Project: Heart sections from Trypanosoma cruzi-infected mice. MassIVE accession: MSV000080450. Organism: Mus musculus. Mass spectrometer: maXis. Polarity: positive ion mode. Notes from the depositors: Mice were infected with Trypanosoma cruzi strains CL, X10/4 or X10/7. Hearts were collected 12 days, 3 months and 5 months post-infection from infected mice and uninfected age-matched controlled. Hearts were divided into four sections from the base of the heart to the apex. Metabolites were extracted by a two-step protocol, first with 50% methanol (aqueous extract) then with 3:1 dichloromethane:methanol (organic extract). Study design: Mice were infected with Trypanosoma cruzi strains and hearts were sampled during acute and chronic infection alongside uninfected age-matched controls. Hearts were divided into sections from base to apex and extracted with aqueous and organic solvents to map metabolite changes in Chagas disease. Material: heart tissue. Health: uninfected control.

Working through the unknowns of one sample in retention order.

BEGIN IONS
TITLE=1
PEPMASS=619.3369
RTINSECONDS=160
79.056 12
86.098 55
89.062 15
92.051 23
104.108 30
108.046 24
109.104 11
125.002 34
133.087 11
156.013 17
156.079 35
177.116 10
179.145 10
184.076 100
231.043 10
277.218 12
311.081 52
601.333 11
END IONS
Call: Low-mass fragments fit 104.108 C5H14NO+.

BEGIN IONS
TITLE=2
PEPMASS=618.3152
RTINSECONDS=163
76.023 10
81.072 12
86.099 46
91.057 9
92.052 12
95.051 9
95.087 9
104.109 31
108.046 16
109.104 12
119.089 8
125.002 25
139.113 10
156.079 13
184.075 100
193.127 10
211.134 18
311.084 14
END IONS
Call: Low-mass fragments fit 95.087 C7H11+, 95.051 C6H7O+.

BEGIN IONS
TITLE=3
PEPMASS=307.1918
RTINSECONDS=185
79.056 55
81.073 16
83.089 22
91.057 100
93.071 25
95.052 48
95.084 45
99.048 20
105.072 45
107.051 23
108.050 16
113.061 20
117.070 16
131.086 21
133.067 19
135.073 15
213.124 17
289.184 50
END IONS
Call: Peaks explained: 95.084 C7H11+, 93.071 C7H9+, 79.056 C6H7+. Best ion formula, uncertain: C18H27O4+. Much of the strong signal is not assigned to this ion.

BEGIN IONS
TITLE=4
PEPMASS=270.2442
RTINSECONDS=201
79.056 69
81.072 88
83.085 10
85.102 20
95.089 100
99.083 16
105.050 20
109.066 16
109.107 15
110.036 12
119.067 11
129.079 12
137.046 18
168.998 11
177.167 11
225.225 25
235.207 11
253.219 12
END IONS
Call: Composition C16H32NO2+; not identified further. A better scan would help confirm this. Much of the strong signal is not assigned to this ion.

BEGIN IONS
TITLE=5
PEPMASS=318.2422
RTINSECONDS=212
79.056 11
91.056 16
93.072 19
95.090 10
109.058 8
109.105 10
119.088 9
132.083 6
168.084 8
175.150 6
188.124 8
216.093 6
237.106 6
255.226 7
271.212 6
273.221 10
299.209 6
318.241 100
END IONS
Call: Fragments: 273.221 C19H29O+, 175.150 C13H19+. Best ion formula, uncertain: C20H32NO2+.
